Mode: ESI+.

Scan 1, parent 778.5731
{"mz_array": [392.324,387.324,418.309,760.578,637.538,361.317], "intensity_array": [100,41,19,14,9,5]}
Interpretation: Ion formula probably C45H81NO7P+. This scan alone may not settle the call. Elutes at 1316 s.

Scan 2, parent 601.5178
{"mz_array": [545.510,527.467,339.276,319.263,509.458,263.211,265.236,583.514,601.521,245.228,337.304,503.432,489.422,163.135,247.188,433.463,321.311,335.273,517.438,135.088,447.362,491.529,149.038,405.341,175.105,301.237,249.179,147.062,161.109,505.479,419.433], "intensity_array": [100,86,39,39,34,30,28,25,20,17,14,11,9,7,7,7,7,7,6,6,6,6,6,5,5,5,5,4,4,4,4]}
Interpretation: Ion formula probably C39H69O4+. Much of the strong signal is not assigned to this ion. Elutes at 1350 s.

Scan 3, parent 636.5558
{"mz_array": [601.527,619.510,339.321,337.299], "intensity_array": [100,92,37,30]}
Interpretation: Reads as inorganic or metal-containing ion. Elutes at 1356 s.

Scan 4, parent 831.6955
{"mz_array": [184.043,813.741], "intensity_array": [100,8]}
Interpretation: Ion formula probably C47H96N2O7P+. This scan alone may not settle the call. Elutes at 1356 s.

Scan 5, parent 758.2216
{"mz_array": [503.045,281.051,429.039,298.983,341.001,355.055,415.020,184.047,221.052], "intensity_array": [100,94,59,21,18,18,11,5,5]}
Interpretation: Reads as siloxane background ion. Elutes at 1358 s.

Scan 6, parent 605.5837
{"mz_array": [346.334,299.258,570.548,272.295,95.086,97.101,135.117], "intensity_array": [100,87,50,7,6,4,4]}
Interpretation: Reads as inorganic or metal-containing ion. This scan alone may not settle the call. Elutes at 1359 s.

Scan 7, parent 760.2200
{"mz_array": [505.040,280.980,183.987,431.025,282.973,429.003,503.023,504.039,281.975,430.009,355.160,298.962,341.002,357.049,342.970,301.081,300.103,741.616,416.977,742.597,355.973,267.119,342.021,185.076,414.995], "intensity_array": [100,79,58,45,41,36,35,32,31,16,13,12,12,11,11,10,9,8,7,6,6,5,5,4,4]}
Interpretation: Reads as siloxane background ion. This scan alone may not settle the call. Elutes at 1362 s.

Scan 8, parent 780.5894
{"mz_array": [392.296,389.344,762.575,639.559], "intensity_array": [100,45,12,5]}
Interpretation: Ion formula probably C45H83NO7P+. This scan alone may not settle the call. Elutes at 1365 s.
Peaks: 392.296 C27H38NO+

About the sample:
Sample origin: Homo sapiens
Instrument: LTQ Velos ETD
Clinical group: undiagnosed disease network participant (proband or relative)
Method: LC-MS/MS lipidomics, positive mode
Material: blood plasma
Project: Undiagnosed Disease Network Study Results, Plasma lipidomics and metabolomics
